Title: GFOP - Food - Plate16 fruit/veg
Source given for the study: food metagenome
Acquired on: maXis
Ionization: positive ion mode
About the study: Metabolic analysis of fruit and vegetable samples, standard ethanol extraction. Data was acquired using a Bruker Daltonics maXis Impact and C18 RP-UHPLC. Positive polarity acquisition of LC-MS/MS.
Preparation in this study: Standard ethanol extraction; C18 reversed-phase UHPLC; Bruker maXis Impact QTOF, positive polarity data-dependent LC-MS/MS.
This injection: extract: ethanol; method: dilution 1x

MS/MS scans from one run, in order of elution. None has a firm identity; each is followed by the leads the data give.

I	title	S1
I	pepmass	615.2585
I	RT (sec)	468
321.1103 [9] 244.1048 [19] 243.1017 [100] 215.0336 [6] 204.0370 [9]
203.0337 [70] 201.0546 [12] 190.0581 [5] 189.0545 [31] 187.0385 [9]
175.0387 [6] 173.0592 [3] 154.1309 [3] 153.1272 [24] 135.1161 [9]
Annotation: Low-mass fragments fit 153.1272 C10H17O+, 135.1161 C10H15+.

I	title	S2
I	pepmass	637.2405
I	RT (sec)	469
637.2410 [70](C36H38NaO9+ precursor) 437.2262 [21] 436.2222 [66] 435.2152 [45] 310.1161 [6]
309.1110 [6](C19H17O4+) 283.0938 [22](C15H16NaO4+) 282.0850 [10] 281.0779 [17](C15H14NaO4+) 267.0975 [19]
266.0909 [67](C15H15NaO3+•) 265.0834 [25](C15H14NaO3+) 247.1664 [18](C14H24NaO2+) 241.0475 [8](C12H10NaO4+) 230.0551 [18](C11H11NaO4+•)
213.0482 [14] 212.0447 [100](C11H9NaO3+•) 179.1046 [14](C9H16NaO2+)
Annotation: Tentative composition C36H38NaO9+.

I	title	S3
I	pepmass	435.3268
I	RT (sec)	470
435.3265 [36](C30H43O2+ precursor) 417.3127 [24](C30H41O+ loss of H2O) 313.2747 [100] 257.1908 [17] 230.1633 [17]
229.1588 [61](C16H21O+) 217.1574 [18](C15H21O+) 213.1635 [28](C16H21+) 205.1581 [17](C14H21O+) 187.1474 [28](C14H19+)
183.0411 [30] 159.1168 [37](C12H15+) 155.0098 [34] 147.1169 [22](C11H15+) 145.1009 [22](C11H13+)
127.0150 [21] 119.0854 [17](C9H11+) 98.9838 [20]
Annotation: Tentative composition C30H43O2+. Another ion of the same compound would help confirm this.

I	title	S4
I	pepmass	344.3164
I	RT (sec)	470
344.3158 [8](C20H42NO3+ precursor) 327.3092 [5] 326.3057 [29](C20H40NO2+ loss of H2O) 284.2672 [10] 283.2637 [75](C18H35O2+ loss of C2H7NO)
107.0875 [6] 106.0859 [100](C4H12NO2+) 89.0779 [3] 88.0758 [31](C4H10NO+) 70.0644 [6](C4H8N+)
Annotation: [M+H]+ of C20H41NO3; probably N,N-bis(2-hydroxyethyl)hexadecanamide, CCCCCCCCCCCCCCCC(=O)N(CCO)CCO or a near isomer.
Structure candidates for C20H41NO3 [M+H]+, most likely first: N,N-bis(2-hydroxyethyl)hexadecanamide, CCCCCCCCCCCCCCCC(=O)N(CCO)CCO (0.77) | not listed (0.23)

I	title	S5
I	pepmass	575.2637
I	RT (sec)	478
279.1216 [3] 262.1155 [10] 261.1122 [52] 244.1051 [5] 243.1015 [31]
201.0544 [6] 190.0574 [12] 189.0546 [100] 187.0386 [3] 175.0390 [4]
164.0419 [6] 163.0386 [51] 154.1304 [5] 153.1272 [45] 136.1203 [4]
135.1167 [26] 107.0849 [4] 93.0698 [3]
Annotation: Low-mass fragments fit 153.1272 C10H17O+, 135.1167 C10H15+.

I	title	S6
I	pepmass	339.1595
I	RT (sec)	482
204.0369 [10] 203.0337 [100](C11H7O4+ (piece *Oc1c2ccoc2cc2oc(=O)ccc12)) 159.0443 [7](C10H7O2+ loss of C11H16O2) 147.0437 [14](C9H7O2+ loss of C12H16O2) 131.0485 [3]
Annotation: [M+H]+ of C21H22O4, probably Bergamottin, CC(C)=CCCC(C)=CCOc1c2ccoc2cc2oc(=O)ccc12.
Structure candidates for C21H22O4 [M+H]+, most likely first: Bergamottin, CC(C)=CCCC(C)=CCOc1c2ccoc2cc2oc(=O)ccc12 (0.72) | not listed (0.28)

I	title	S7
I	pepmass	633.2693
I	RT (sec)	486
436.2223 [4] 435.2150 [7](C27H31O5+ loss of C9H10O5) 283.0943 [12] 262.1162 [6] 261.1128 [28](C15H17O4+)
254.0910 [7] 244.1048 [3] 243.1010 [20](C15H15O3+) 215.0351 [7] 204.0367 [12]
203.0340 [100](C11H7O4+) 190.0574 [4] 189.0546 [40](C11H9O3+) 154.1308 [4] 153.1273 [28](C10H17O+)
135.1173 [10](C10H15+)
Annotation: Tentative composition C36H41O10+.
Structure candidates for C36H40O10 [M+H]+, most likely first: COc1ccc2ccc(=O)oc2c1CC(O)C(C)(C)OC(CCC(C)=CCOc1c2ccoc2cc2oc(=O)ccc12)C(C)(C)O (in silico) (0.13) | not listed (0.87)

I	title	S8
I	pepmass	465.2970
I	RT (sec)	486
340.2900 [24] 339.2893 [100](C21H39O3+ loss of C2H7O4P) 336.1129 [10] 335.0831 [15] 280.0851 [16]
269.0553 [11] 260.0514 [19] 247.1702 [10] 235.0987 [18] 205.1582 [11](C14H21O+)
203.1431 [10](C14H19O+) 201.0527 [11](C5H14O6P+) 189.0571 [8] 183.0416 [54](C5H12O5P+) 155.0096 [42](C3H8O5P+)
127.0154 [20](C2H8O4P+) 119.0858 [8](C9H11+) 98.9827 [14]
Annotation: A weak lead: LPA 20:1, C23H45O7P, [M+H]+.

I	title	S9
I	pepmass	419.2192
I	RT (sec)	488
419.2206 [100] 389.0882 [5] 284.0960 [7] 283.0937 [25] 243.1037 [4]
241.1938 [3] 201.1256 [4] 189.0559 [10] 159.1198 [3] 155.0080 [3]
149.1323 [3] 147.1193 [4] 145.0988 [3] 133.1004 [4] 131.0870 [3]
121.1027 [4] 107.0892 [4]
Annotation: Low-mass fragments fit 149.1323 C11H17+, 133.1004 C10H13+.

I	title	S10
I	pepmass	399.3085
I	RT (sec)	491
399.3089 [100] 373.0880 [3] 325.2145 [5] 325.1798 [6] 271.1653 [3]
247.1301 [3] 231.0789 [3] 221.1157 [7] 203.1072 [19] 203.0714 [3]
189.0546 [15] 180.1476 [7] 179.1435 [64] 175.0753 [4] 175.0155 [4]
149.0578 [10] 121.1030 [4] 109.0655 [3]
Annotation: Formula candidates: C21H44NaO5+ (55% of fragment height).

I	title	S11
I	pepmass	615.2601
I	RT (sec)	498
615.2625 [6](C36H39O9+ precursor) 415.2415 [4] 414.2405 [11] 278.1131 [7] 262.1157 [9]
261.1121 [43](C15H17O4+) 244.1062 [5] 243.1015 [30](C15H15O3+) 215.0334 [7](C12H7O4+) 207.0627 [5]
204.0375 [12] 203.0341 [100](C11H7O4+) 190.0571 [13] 189.0543 [81](C11H9O3+) 154.1288 [4]
153.1266 [29](C10H17O+) 135.1171 [16](C10H15+) 107.0856 [4]
Annotation: Tentative composition C36H39O9+. Another ion of the same compound would help confirm this.

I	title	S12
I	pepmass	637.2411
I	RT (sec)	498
637.2411 [57](C36H38NaO9+ precursor) 437.2226 [8] 436.2204 [34] 435.2162 [18](C27H31O5+) 378.1379 [5]
377.1368 [24] 368.1599 [5] 365.1731 [5] 300.0970 [7] 284.0988 [18]
283.0937 [100](C15H16NaO4+) 256.1032 [7] 255.0994 [37](C14H16NaO3+) 229.0472 [9](C11H10NaO4+) 204.0376 [5]
203.0325 [6] 190.0573 [5] 189.0537 [7](C11H9O3+)
Annotation: Tentative composition C36H38NaO9+.

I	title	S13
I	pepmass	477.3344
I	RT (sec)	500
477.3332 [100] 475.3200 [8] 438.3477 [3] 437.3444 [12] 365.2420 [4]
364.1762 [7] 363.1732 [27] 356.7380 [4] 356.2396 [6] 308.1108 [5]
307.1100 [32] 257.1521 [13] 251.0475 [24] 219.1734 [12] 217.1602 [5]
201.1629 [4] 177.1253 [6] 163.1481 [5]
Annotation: Tentative composition C30H46NaO3+. This scan alone may not settle the call.

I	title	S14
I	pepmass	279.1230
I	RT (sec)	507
243.1011 [9](C15H15O3+ loss of 2 H2O) 217.0901 [3] 203.0672 [3] 201.0519 [4] 191.0617 [6]
190.0571 [17] 189.0542 [100](C11H9O3+ loss of C4H10O2) 177.0513 [5] 175.0372 [4] 167.0901 [5]
166.0853 [45] 159.0428 [7] 152.0661 [7] 151.0628 [73] 150.0558 [5]
132.0530 [4] 131.0488 [46](C9H7O+ loss of C6H12O4) 103.0541 [4](C8H7+ loss of C7H12O5)
Annotation: Tentative composition C15H19O5+. Another ion of the same compound would help confirm this.

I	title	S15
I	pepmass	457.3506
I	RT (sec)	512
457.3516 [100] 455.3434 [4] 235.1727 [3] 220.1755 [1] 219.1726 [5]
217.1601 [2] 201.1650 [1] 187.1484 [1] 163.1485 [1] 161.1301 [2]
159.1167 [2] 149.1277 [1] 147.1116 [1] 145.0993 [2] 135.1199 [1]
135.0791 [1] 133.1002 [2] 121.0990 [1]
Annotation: Low-mass fragments fit 163.1485 C12H19+, 159.1167 C12H15+, 149.1277 C6H17N2O2+.

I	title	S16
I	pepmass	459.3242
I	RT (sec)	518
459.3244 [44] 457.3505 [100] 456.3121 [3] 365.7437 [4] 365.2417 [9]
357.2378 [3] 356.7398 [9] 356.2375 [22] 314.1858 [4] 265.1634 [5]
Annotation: Ion formula C30H44NaO2+; adduct and structure open. Another ion of the same compound would help confirm this. Some main peaks are unassigned, so the spectrum may be mixed.

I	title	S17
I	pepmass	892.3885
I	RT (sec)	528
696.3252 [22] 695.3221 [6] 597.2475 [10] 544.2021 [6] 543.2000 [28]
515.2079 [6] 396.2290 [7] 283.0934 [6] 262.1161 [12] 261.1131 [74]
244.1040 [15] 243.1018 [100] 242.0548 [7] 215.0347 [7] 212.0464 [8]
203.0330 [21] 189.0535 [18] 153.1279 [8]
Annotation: Low-mass fragments fit 153.1279 C10H17O+.

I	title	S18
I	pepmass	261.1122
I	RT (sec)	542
190.0586 [7] 189.0545 [100](C11H9O3+ loss of C4H8O) 187.0372 [3] 161.0574 [7] 159.0444 [11](C10H7O2+ loss of C5H10O2)
132.0522 [9] 131.0489 [96](C9H7O+ loss of C6H10O3) 103.0528 [11]
Annotation: Tentatively Isomeranzin, COc1ccc2ccc(=O)oc2c1CC(=O)C(C)C or a related isomer (C15H16O4, [M+H]+).
Structure candidates, most likely first: Meranzin, COc1ccc2ccc(=O)oc2c1CC(O)C(C)(C)O as [M+H-H2O]+ (0.13) | Isomeranzin, COc1ccc2ccc(=O)oc2c1CC(=O)C(C)C as [M+H]+ (0.09) | Meranzin, COc1ccc2ccc(=O)oc2c1CC1OC1(C)C as [M+H]+ (0.08) | not listed (0.70)

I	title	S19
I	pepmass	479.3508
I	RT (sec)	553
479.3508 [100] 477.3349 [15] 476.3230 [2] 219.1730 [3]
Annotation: Tentative composition C30H48NaO3+.

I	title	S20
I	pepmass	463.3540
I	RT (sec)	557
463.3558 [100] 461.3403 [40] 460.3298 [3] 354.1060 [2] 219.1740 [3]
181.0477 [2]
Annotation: Tentative composition C30H48NaO2+. This scan alone may not settle the call.

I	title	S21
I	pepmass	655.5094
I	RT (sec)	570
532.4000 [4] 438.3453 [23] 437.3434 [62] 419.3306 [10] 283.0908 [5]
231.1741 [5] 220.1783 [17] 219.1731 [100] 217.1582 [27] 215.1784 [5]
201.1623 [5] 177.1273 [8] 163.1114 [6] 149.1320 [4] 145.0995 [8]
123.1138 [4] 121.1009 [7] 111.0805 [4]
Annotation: Low-mass fragments fit 163.1114 C11H15O+, 121.1009 C9H13+. Formula candidates: C37H71N2O5S+ (87% of fragment height).

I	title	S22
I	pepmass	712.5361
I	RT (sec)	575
695.5289 [4] 694.5261 [7](C40H72NO8+ loss of H2O) 533.4759 [7] 532.4731 [23](C34H62NO3+ loss of C6H12O6) 516.4768 [4](C34H62NO2+ loss of C6H12O7)
515.4681 [5] 514.4644 [11] 502.4655 [4] 279.2511 [4] 278.2481 [17](C18H32NO+)
272.2572 [3] 261.2402 [19] 260.2376 [100](C18H30N+) 249.2429 [3] 248.2380 [15](C17H30N+)
243.2116 [5] 231.2119 [10]
Annotation: A weak lead: HexCer 34:3;O3, C40H73NO9, [M+H]+.

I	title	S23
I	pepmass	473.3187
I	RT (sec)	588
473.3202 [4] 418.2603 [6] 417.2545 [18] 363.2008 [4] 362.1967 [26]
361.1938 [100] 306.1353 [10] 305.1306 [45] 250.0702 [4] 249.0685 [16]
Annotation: Ion C29H46O3P+, likely [M+H]+ of C29H45O3P; structure open.

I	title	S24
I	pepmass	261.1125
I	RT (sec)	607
201.0529 [3] 190.0575 [8] 189.0548 [97](C11H9O3+ loss of C4H8O) 177.0520 [3] 161.0593 [12](C10H9O2+ loss of C5H8O2)
159.0421 [9] 132.0524 [6] 131.0487 [100](C9H7O+ loss of C6H10O3) 103.0545 [10](C8H7+ loss of C7H10O4)
Annotation: Tentatively Isomeranzin, COc1ccc2ccc(=O)oc2c1CC(=O)C(C)C or a related isomer (C15H16O4, [M+H]+).
Structure candidates, most likely first: Meranzin, COc1ccc2ccc(=O)oc2c1CC(O)C(C)(C)O as [M+H-H2O]+ (0.13) | Isomeranzin, COc1ccc2ccc(=O)oc2c1CC(=O)C(C)C as [M+H]+ (0.09) | Meranzin, COc1ccc2ccc(=O)oc2c1CC1OC1(C)C as [M+H]+ (0.08) | not listed (0.70)

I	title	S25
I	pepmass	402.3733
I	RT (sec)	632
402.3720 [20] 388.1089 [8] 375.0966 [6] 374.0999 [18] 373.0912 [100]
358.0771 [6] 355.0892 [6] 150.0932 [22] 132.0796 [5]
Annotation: Tentative composition C27H48NO+. This scan alone may not settle the call. Some main peaks are unassigned, so the spectrum may be mixed.
